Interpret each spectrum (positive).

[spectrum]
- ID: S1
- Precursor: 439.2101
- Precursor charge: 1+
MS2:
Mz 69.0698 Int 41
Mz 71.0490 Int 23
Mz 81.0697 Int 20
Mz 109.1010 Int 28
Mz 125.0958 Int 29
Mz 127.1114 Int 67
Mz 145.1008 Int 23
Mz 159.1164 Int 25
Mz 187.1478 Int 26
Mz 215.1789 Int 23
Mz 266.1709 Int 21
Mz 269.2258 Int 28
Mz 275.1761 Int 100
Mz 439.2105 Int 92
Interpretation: Likely formula C26H30O6 ([M+H]+, ion C26H31O6+). This scan alone may not settle the call. Elutes at 6.3 min.
Peak assignments: 69.0698: C5H9+; 71.0490: C4H7O+; 81.0697: C6H9+; 109.1010: C8H13+; 125.0958: C8H13O+; 127.1114: C8H15O+; 145.1008: C11H13+; 159.1164: C12H15+; 187.1478: C14H19+; 215.1789: C16H23+; 439.2105: precursor

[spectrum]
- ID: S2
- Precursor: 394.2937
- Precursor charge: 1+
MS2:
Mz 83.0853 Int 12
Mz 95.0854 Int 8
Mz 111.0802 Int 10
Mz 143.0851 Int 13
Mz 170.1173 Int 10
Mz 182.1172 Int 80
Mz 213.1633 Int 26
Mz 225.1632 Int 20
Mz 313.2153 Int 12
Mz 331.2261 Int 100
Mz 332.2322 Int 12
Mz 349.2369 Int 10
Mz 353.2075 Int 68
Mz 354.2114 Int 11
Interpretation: Ion formula probably C23H40NO4+. Elutes at 6.3 min.
Peak assignments: 83.0853: C6H11+; 95.0854: C7H11+; 111.0802: C7H11O+; 143.0851: C11H11+; 170.1173: C9H16NO2+; 182.1172: C10H16NO2+; 213.1633: C16H21+; 313.2153: C21H29O2+ (C2H11NO2 lost); 331.2261: C21H31O3+ (C2H9NO lost); 349.2369: C21H33O4+ (C2H7N lost)

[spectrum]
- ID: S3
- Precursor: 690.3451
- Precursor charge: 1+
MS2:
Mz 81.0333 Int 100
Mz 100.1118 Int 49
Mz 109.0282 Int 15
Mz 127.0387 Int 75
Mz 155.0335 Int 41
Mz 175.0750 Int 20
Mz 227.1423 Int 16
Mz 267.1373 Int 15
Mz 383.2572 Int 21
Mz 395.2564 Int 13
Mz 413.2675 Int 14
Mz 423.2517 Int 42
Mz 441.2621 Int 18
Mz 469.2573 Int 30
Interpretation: Low-mass fragments fit 155.0335 C7H7O4+, 127.0387 C6H7O3+, 109.0282 C6H5O2+, 100.1118 C6H14N+, 81.0333 C5H5O+. Formula candidates: C36H52NO12+ (100% of fragment height). Elutes at 6.3 min.

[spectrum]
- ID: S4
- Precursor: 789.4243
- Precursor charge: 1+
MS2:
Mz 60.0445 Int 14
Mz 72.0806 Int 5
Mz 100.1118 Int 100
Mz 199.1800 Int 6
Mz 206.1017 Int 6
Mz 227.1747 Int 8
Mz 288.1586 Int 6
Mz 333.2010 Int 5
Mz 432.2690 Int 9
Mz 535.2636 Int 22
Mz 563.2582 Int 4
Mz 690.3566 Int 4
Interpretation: Low-mass fragments fit 100.1118 C6H14N+, 72.0806 C4H10N+, 60.0445 C2H6NO+. Elutes at 6.3 min.

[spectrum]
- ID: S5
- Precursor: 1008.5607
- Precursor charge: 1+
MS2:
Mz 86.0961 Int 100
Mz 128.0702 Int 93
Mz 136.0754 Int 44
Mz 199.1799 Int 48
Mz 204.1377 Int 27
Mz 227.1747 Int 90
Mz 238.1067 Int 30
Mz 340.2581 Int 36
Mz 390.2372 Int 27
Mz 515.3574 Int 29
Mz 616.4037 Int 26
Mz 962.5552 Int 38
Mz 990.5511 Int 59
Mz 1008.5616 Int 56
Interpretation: Losses from the precursor: H2O to 990.5511, CH2O2 to 962.5552. Low-mass fragments fit 136.0754 C8H10NO+, 128.0702 C6H10NO2+, 86.0961 C5H12N+. Elutes at 6.3 min.

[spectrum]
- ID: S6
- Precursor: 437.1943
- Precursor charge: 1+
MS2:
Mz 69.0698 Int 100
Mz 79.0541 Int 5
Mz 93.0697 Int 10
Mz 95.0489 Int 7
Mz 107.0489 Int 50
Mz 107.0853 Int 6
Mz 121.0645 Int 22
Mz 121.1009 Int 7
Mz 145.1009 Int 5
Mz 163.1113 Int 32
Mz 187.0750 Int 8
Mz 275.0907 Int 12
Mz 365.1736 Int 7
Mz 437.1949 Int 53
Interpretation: Ion formula probably C26H29O6+. Elutes at 6.3 min.
Peak assignments: 69.0698: C5H9+; 79.0541: C6H7+; 93.0697: C7H9+; 95.0489: C6H7O+; 107.0489: C7H7O+; 107.0853: C8H11+; 121.0645: C8H9O+; 145.1009: C11H13+; 163.1113: C11H15O+; 187.0750: C12H11O2+; 275.0907: C15H15O5+; 365.1736: C23H25O4+ (C3H4O2 lost); 437.1949: precursor

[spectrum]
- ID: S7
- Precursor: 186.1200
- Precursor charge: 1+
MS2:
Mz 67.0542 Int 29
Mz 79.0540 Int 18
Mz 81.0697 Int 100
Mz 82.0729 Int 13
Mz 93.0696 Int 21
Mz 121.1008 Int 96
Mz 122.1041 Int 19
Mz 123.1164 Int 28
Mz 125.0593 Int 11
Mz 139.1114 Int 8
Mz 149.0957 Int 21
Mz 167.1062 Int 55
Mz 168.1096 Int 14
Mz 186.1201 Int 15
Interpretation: Likely formula C10H16O3 ([M+H]+, ion C10H17O3+). The selected precursor is its M+1 isotope peak. Elutes at 6.3 min.

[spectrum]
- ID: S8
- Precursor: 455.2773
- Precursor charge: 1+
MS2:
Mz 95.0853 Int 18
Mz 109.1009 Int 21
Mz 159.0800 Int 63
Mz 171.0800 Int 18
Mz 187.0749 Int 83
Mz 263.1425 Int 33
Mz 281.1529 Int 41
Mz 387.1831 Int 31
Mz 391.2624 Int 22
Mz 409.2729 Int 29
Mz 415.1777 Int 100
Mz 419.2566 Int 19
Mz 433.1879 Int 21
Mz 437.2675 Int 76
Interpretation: Ion formula C28H39O5+; adduct and structure open. This scan alone may not settle the call. Elutes at 6.3 min.
Peak assignments: 95.0853: C7H11+; 109.1009: C8H13+; 159.0800: C11H11O+; 171.0800: C12H11O+; 187.0749: C12H11O2+; 263.1425: C19H19O+; 281.1529: C19H21O2+; 391.2624: C27H35O2+ (CH2O2 + H2O lost); 409.2729: C27H37O3+ (CH2O2 lost); 419.2566: C28H35O3+ (2 H2O lost); 437.2675: C28H37O4+ (H2O lost)

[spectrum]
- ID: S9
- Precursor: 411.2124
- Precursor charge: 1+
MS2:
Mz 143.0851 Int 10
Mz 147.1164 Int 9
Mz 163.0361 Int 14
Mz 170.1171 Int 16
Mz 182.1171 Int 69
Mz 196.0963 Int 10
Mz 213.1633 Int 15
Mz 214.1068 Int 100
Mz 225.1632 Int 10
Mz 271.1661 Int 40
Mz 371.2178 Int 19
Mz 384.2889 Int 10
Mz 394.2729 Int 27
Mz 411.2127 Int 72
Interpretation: Ion formula probably C23H32NaO5+. Some main peaks are unassigned, so the spectrum may be mixed. Elutes at 6.4 min.

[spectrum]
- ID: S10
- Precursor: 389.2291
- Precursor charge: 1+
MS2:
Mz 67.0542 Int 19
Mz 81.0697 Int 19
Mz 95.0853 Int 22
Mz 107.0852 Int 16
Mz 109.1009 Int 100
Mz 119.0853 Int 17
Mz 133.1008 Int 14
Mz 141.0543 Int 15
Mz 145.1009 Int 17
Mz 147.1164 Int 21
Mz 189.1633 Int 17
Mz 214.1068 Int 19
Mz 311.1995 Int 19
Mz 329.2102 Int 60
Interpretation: Likely formula C23H32O5 ([M+H]+, ion C23H33O5+). Class: Prenol lipids. Elutes at 6.4 min.
Structure candidates for C23H32O5 [M+H]+, most likely first: Tricycloalternarene b, CC(=O)OCC(C)=CCCC(C)C1=CCC2(C)OC3=C(CC12)C(=O)C(O)CC3 0.11; CC(=O)OC(C)(C)C=CCC(C)C1=CCC2(C)OC3=C(CC12)C(=O)C(O)CC3 (in silico) 0.04; CC(=O)OCC(C)=CCCC(C)C1=CCC2(C)OC3=C(CC12)C(=O)CCC3O (in silico) 0.04; not listed 0.81
Peak assignments: 67.0542: C5H7+; 81.0697: C6H9+; 95.0853: C7H11+; 107.0852: C8H11+; 109.1009: C8H13+; 119.0853: C9H11+; 133.1008: C10H13+; 141.0543: C7H9O3+; 145.1009: C11H13+; 147.1164: C11H15+; 189.1633: C14H21+; 311.1995: C21H27O2+ (C2H6O3 lost); 329.2102: C21H29O3+ (C2H4O2 lost)

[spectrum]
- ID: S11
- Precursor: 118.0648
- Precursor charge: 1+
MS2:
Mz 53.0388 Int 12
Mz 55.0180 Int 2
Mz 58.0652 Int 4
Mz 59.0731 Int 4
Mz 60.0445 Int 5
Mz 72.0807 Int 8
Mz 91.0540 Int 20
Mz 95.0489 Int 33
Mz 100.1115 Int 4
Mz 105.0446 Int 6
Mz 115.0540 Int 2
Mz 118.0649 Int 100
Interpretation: Ion formula C8H8N+; adduct and structure open. This scan alone may not settle the call. Elutes at 6.4 min.

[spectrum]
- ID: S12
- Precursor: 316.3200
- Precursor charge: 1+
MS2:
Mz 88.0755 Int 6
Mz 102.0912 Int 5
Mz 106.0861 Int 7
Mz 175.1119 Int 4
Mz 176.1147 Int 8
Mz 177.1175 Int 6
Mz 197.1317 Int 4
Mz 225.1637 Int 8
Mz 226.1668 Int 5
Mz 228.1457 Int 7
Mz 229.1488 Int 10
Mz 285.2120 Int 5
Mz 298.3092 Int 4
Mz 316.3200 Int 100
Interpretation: Ion formula C19H42NO2+; adduct and structure open. This scan alone may not settle the call. Elutes at 6.4 min.

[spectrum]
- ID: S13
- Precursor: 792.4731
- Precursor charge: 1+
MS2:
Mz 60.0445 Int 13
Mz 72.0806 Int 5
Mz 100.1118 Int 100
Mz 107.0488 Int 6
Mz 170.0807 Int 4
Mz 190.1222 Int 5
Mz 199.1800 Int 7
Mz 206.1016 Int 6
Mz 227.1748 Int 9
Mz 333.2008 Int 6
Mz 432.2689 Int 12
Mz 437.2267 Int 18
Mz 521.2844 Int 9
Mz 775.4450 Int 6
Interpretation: Low-mass fragments fit 107.0488 C7H7O+, 100.1118 C6H14N+, 72.0806 C4H10N+, 60.0445 C2H6NO+. Elutes at 6.4 min.

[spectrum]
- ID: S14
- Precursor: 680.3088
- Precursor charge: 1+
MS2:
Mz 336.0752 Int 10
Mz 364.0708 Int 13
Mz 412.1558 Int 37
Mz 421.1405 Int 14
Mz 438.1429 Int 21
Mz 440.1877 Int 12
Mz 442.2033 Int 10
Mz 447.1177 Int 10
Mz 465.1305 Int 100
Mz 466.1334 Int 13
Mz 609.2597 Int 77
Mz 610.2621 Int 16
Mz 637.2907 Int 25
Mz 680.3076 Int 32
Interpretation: No annotation. Elutes at 6.4 min.

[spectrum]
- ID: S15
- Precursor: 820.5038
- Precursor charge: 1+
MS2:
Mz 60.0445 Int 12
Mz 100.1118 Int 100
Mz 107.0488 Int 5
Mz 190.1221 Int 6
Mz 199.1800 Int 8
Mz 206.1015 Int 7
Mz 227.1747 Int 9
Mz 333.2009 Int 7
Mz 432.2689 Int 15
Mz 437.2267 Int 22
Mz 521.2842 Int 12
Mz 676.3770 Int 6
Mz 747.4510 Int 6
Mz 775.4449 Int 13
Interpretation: Losses from the precursor: C2H7N to 775.4449. Low-mass fragments fit 107.0488 C7H7O+, 100.1118 C6H14N+, 60.0445 C2H6NO+. Elutes at 6.4 min.

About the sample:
Species: Alternaria
MS platform: Q Exactive
Material: fungal culture extract
Method: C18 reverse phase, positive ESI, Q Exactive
Time: 3 weeks
Extract: ethyl acetate
Project: Chemical and Genetic Fungal Diversity
Tags: LCMS, ALTERNARIA
MassIVE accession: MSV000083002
